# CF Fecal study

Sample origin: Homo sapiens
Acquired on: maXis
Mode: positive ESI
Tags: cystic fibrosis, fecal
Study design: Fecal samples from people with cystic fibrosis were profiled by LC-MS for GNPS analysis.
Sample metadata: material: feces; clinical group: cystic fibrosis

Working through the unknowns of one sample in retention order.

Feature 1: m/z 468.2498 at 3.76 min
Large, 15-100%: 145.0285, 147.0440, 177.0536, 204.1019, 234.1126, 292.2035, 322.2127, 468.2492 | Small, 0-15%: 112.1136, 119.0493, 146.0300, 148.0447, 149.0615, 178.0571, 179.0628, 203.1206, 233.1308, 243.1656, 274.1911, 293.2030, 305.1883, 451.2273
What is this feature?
Tentatively COc1cc(C=CC(=O)NCCCCN(CCCN)C(=O)C=Cc2ccc(O)cc2)ccc1O or a related isomer (C26H33N3O5, [M+H]+). Class: Cinnamic acids and derivatives. Confidence 0.53.
Chance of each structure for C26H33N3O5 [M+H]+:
  COc1cc(C=CC(=O)NCCCCN(CCCN)C(=O)C=Cc2ccc(O)cc2)ccc1O (0.12)
  COc1cc(C=CC(=O)NCCCCNCCCNC(=O)C=Cc2ccc(O)cc2)ccc1O (0.11)
  COc1cc(C=CC(=O)N(CCCCN)CCCNC(=O)C=Cc2ccc(O)cc2)ccc1O (0.10)
  COc1cc(C=CC(=O)NCCCNCCCCNC(=O)C=Cc2ccc(O)cc2)ccc1O (0.05)
  something else (0.62)
Peaks:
  468.2492 precursor
  322.2127 C17H28N3O3+
  305.1883 C22H25O+
  292.2035 C21H26N+
  274.1911 C16H24N3O+
  234.1126 C13H16NO3+
  233.1308 C18H17+
  204.1019 C12H14NO2+
  177.0536 C10H9O3+
  147.0440 C9H7O2+
  145.0285 C9H5O2+
  119.0493 C8H7O+

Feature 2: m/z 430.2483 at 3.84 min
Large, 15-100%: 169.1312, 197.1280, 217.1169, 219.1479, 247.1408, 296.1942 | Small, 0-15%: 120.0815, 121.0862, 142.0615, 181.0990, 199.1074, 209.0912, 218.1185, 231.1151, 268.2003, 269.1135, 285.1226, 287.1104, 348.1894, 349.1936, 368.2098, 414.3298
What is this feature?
Fragments with one fitting formula: 121.0862 C5H13O3+, 120.0815 C8H10N+. No confident formula. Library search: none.

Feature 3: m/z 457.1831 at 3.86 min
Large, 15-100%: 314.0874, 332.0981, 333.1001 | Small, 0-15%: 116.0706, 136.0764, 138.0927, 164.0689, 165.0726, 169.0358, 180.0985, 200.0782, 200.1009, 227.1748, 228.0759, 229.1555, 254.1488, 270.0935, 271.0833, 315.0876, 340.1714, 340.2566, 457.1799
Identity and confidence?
Fragments with one fitting formula: 136.0764 C8H10NO+. No confident formula. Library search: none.

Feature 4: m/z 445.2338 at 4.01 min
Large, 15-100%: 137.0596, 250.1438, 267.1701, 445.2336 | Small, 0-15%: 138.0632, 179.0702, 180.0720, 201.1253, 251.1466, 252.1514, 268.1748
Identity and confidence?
[M+H]+ of C24H32N2O6; best candidate, uncertain: JBIR-94, COc1cc(CCC(=O)NCCCCNC(=O)CCc2ccc(O)c(OC)c2)ccc1O. Confidence 0.66.
Chance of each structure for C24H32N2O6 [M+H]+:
  JBIR-94, COc1cc(CCC(=O)NCCCCNC(=O)CCc2ccc(O)c(OC)c2)ccc1O (0.66)
  something else (0.34)
Peaks:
  445.2336 precursor
  267.1701 C14H23N2O3+
  250.1438 C14H20NO3+
  179.0702 C10H11O3+
  137.0596 C8H9O2+

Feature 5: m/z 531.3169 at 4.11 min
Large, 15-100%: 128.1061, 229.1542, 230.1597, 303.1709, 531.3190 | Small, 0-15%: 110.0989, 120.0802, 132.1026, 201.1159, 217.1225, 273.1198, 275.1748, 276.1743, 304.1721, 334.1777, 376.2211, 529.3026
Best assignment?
Fragments with one fitting formula: 132.1026 C6H14NO2+, 120.0802 C8H10N+. No confident formula. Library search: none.

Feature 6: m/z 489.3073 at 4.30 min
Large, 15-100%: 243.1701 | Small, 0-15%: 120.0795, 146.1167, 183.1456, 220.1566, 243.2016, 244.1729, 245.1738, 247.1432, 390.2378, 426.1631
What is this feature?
Ion C26H41N4O5+, likely [M+H]+ of C26H40N4O5; structure open. Class: Polypeptides. Confidence 0.89.
Chance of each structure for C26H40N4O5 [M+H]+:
  COC(=O)C(CC(C)C)NC(=O)C1CCCN1C(=O)C(Cc1ccccc1)NC(=O)C(N)C(C)C (in silico) (0.17)
  something else (0.83)
Peaks:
  390.2378 C21H32N3O4+ loss of C5H9NO
  247.1432 C14H19N2O2+
  243.1701 C12H23N2O3+
  146.1167 C7H16NO2+
  120.0795 C8H10N+

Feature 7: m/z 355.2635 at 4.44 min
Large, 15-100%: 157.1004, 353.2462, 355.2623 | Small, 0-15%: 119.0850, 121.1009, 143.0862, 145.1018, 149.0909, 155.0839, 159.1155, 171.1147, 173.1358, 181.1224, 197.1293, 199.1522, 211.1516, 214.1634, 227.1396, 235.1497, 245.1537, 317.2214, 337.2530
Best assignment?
Composition C24H35O2+; not identified further.

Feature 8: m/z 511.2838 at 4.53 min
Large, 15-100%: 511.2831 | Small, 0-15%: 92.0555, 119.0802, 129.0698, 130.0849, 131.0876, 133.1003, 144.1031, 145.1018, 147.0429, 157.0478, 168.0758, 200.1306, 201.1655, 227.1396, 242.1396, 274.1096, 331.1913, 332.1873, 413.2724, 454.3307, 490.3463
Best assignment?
Ion C26H43N2O6S+, likely [M+H]+ of C26H42N2O6S; structure open. This scan alone may not settle the call. Confidence 0.71.
Chance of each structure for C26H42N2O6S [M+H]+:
  Leukotriene d4 methyl ester, CCCCCC=CCC=CC=CC=CC(SCC(N)C(=O)NCC(=O)O)C(O)CCCC(=O)OC (0.25)
  something else (0.75)
Peaks:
  511.2831 precursor
  413.2724 C23H41O4S+ loss of C3H2N2O2
  332.1873 C16H30NO4S+
  274.1096 C12H20NO4S+
  242.1396 C12H20NO4+
  227.1396 C11H19N2O3+
  201.1655 C12H25S+
  200.1306 C13H16N2+•
  147.0429 C9H7O2+
  145.1018 C11H13+
  133.1003 C10H13+
  131.0876 C7H15S+
  130.0849 C6H12NO2+
  129.0698 C10H9+
  119.0802 C4H11N2O2+

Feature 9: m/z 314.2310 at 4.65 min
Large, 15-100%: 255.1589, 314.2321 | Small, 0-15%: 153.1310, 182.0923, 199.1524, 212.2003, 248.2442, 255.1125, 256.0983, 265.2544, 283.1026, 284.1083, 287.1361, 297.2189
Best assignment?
Composition C17H32NO4+; not identified further. This scan alone may not settle the call.

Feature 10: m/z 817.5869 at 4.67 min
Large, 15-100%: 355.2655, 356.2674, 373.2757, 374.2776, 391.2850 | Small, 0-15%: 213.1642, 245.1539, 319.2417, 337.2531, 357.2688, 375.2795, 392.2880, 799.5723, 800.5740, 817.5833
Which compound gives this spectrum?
Composition C48H81O10+; not identified further.

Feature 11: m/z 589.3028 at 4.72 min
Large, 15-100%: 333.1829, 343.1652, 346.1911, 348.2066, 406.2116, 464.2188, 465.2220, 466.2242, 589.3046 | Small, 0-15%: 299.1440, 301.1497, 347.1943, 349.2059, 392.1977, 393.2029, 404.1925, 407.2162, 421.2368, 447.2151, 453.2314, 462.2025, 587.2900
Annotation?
Ion C33H41N4O6+, likely [M+H]+ of C33H40N4O6; structure open. Confidence 0.81.
Chance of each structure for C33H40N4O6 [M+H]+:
  CC=C1C(=CC2=NC(=Cc3[nH]c(CC4NC(=O)C(CC)=C4C)c(C)c3CCC(=O)O)C(CCC(=O)O)=C2C)NC(=O)C1C (in silico) (0.13)
  something else (0.87)
Peaks:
  589.3046 precursor
  465.2220 C26H31N3O5+•
  453.2314 C30H31NO3+•
  447.2151 C28H31O5+
  407.2162 C21H31N2O6+
  406.2116 C24H28N3O3+
  404.1925 C21H28N2O6+•
  349.2059 C14H29N4O6+
  348.2066 C22H26N3O+
  346.1911 C22H24N3O+
  343.1652 C19H23N2O4+
  301.1497 C12H21N4O5+
  299.1440 C22H19O+

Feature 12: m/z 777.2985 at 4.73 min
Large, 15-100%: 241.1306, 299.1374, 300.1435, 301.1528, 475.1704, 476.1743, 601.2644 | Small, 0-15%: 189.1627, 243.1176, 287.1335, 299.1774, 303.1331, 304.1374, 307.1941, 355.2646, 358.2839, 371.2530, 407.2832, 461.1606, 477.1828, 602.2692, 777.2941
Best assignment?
Ion C39H45N4O13+, likely [M+H]+ of C39H44N4O13; structure open. Confidence 0.70.
Peaks:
  777.2941 precursor
  602.2692 C30H40N3O10+
  601.2644 C33H37N4O7+
  475.1704 C23H27N2O9+
  371.2530 C19H35N2O5+
  358.2839 C22H36N3O+
  355.2646 C24H35O2+
  304.1374 C13H22NO7+
  303.1331 C16H19N2O4+
  301.1528 C17H21N2O3+
  299.1774 C23H23+
  299.1374 C17H19N2O3+
  189.1627 C14H21+

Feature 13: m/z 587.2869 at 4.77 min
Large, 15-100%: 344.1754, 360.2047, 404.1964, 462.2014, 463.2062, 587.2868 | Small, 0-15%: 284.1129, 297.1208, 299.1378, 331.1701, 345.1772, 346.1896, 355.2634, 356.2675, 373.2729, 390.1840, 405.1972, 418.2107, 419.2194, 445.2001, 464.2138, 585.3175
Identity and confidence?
Ion C33H39N4O6+, likely [M+H]+ of C33H38N4O6; structure open. Class: Tetrapyrroles and derivatives. Confidence 0.88.
Chance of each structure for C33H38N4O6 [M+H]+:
  C=CC1=C(C)C(=O)NC1=CC1=NC(=Cc2[nH]c(CC3NC(=O)C(CC)=C3C)c(C)c2CCC(=O)O)C(CCC(=O)O)=C1C (in silico) (0.12)
  something else (0.88)
Peaks:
  587.2868 precursor
  462.2014 C26H28N3O5+
  445.2001 C28H29O5+
  418.2107 C25H28N3O3+
  404.1964 C24H26N3O3+
  390.1840 C28H24NO+
  360.2047 C23H26N3O+
  346.1896 C22H24N3O+
  344.1754 C22H22N3O+
  331.1701 C23H23O2+
  299.1378 C17H19N2O3+
  284.1129 C13H18NO6+

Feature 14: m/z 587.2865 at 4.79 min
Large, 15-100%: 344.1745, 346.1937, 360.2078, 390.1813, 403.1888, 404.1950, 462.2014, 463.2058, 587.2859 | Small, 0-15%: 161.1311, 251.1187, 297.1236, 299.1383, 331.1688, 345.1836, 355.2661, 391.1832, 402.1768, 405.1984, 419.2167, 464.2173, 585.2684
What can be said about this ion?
Ion C33H39N4O6+, likely [M+H]+ of C33H38N4O6; structure open. Class: Tetrapyrroles and derivatives. Confidence 0.87.
Chance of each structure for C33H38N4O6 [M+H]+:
  C=CC1=C(C)C(=O)NC1=CC1=NC(=Cc2[nH]c(CC3NC(=O)C(CC)=C3C)c(C)c2CCC(=O)O)C(CCC(=O)O)=C1C (in silico) (0.12)
  something else (0.88)
Peaks:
  587.2859 precursor
  464.2173 C26H30N3O5+
  462.2014 C26H28N3O5+
  419.2167 C22H31N2O6+
  404.1950 C24H26N3O3+
  403.1888 C26H27O4+
  402.1768 C21H26N2O6+•
  390.1813 C23H24N3O3+
  346.1937 C24H26O2+•
  345.1836 C24H25O2+
  344.1745 C22H22N3O+
  331.1688 C23H23O2+
  299.1383 C17H19N2O3+
  297.1236 C17H17N2O3+
  251.1187 C16H15N2O+
  161.1311 C12H17+

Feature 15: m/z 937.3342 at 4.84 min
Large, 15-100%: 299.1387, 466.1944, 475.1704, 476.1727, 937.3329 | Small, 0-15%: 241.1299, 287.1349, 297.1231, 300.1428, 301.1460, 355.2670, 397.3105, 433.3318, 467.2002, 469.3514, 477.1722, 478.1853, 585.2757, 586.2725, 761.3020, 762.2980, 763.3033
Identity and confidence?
Tentatively Bilirubin diglucuronide, C=CC1=C(C)C(=Cc2[nH]c(Cc3[nH]c(C=C4NC(=O)C(C)=C4C=C)c(C)c3CCC(=O)OC3OC(C(=O)O)C(O)C(O)C3O)c(CCC(=O)OC3OC(C(=O)O)C(O)C(O)C3O)c2C)NC1=O or a related isomer (C45H52N4O18, [M+H]+). Class: Tetrapyrroles and derivatives. Confidence 0.52.
Chance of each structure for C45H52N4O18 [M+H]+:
  Bilirubin diglucuronide, C=CC1=C(C)C(=Cc2[nH]c(Cc3[nH]c(C=C4NC(=O)C(C)=C4C=C)c(C)c3CCC(=O)OC3OC(C(=O)O)C(O)C(O)C3O)c(CCC(=O)OC3OC(C(=O)O)C(O)C(O)C3O)c2C)NC1=O (0.30)
  C=CC1=C(C)C(OC(=O)C2OC(O)C(O)C(O)C2O)=NC1=Cc1[nH]c(Cc2[nH]c(C=C3N=C(OC(=O)C4OC(O)C(O)C(O)C4O)C(C=C)=C3C)c(C)c2CCC(=O)O)c(CCC(=O)O)c1C (0.04)
  something else (0.66)
Peaks:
  937.3329 precursor
  761.3020 C39H45N4O12+
  466.1944 C25H28N3O6+
  397.3105 C27H41O2+
  299.1387 C17H19N2O3+
  297.1231 C17H17N2O3+
  241.1299 C10H17N4O3+

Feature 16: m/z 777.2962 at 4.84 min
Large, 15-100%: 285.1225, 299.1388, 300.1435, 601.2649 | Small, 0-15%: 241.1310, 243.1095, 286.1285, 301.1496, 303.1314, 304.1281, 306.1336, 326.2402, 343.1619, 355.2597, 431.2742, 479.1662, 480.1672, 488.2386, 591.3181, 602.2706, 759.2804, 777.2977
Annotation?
Ion C39H45N4O13+, likely [M+H]+ of C39H44N4O13; structure open. Class: Tetrapyrroles and derivatives. Confidence 0.73.
Peaks:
  777.2977 precursor
  601.2649 C33H37N4O7+
  355.2597 C19H35N2O4+
  306.1336 C16H20NO5+
  304.1281 C15H18N3O4+
  303.1314 C16H19N2O4+
  299.1388 C17H19N2O3+
  285.1225 C16H17N2O3+

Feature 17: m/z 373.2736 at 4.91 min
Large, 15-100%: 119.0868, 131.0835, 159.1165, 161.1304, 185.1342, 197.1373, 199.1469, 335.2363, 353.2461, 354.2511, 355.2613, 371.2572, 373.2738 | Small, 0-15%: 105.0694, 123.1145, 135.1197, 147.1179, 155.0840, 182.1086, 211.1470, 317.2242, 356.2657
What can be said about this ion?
cholic acid, CC(CCC(=O)O)C1CCC2C3C(O)CC4CC(O)CCC4(C)C3CC(O)C12C or a close isomer (C24H40O5, [M+H-2H2O]+).

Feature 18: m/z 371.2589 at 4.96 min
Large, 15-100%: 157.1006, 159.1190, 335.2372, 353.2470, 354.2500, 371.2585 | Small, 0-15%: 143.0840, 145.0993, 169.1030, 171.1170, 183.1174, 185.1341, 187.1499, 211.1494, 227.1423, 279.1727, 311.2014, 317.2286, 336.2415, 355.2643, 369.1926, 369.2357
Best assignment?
Composition C24H35O3+; not identified further. This scan alone may not settle the call. Confidence 0.98.
Peaks:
  371.2585 precursor
  353.2470 C24H33O2+ loss of H2O
  335.2372 C24H31O+ loss of 2 H2O
  311.2014 C21H27O2+ loss of C3H8O
  227.1423 C16H19O+
  183.1174 C14H15+
  171.1170 C13H15+
  157.1006 C12H13+

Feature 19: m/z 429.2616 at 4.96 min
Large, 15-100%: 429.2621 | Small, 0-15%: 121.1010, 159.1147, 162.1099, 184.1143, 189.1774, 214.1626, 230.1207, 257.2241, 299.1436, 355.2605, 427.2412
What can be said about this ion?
Best ion formula, uncertain: C24H38NaO5+. This scan alone may not settle the call.

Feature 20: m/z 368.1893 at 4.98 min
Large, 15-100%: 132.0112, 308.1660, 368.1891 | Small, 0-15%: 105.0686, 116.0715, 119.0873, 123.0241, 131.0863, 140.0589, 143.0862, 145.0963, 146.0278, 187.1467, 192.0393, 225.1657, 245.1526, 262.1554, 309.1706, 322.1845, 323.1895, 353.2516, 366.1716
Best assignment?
Ion C19H30NO4S+, likely [M+H]+ of C19H29NO4S; structure open. Confidence 0.84.
Peaks:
  368.1891 precursor
  322.1845 C18H28NO2S+ loss of CH2O2
  308.1660 C17H26NO2S+ loss of C2H4O2
  245.1526 C16H21O2+
  225.1657 C14H25S+
  187.1467 C14H19+
  143.0862 C11H11+
  132.0112 C4H6NO2S+
  105.0686 C8H9+

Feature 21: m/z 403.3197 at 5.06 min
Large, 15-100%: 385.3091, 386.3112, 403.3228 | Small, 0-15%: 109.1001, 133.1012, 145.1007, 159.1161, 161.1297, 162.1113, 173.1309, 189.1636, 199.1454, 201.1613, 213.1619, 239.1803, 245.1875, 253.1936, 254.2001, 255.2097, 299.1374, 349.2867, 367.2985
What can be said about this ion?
Tentatively CC(CCC(O)CCO)C1CCC2C3C(O)CC4CC(O)CCC4(C)C3CC(O)C12C or a related isomer (C26H46O5, [M+H-2H2O]+). Class: Steroids and steroid derivatives. Confidence 0.64.
Peaks:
  403.3228 precursor
  385.3091 C26H41O2+ loss of H2O
  367.2985 C26H39O+ loss of 2 H2O
  349.2867 C26H37+ loss of 3 H2O
  255.2097 C19H27+
  189.1636 C14H21+
  159.1161 C12H15+
  145.1007 C11H13+
  133.1012 C10H13+
  109.1001 C8H13+

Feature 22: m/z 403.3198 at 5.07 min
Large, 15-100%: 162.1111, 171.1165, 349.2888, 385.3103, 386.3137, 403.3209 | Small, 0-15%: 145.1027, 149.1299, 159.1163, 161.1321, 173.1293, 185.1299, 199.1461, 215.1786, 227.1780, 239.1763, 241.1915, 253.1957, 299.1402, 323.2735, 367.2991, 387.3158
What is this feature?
Composition C26H43O3+; not identified further. This scan alone may not settle the call. Confidence 0.96.
Chance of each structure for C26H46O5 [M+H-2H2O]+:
  CC(CCC(O)CCO)C1CCC2C3C(O)CC4CC(O)CCC4(C)C3CC(O)C12C (0.14)
  something else (0.86)
Peaks:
  403.3209 precursor
  385.3103 C26H41O2+ loss of H2O
  367.2991 C26H39O+ loss of 2 H2O
  349.2888 C26H37+ loss of 3 H2O
  323.2735 C24H35+ loss of C2H8O3
  227.1780 C17H23+
  215.1786 C16H23+
  171.1165 C13H15+
  161.1321 C12H17+
  159.1163 C12H15+
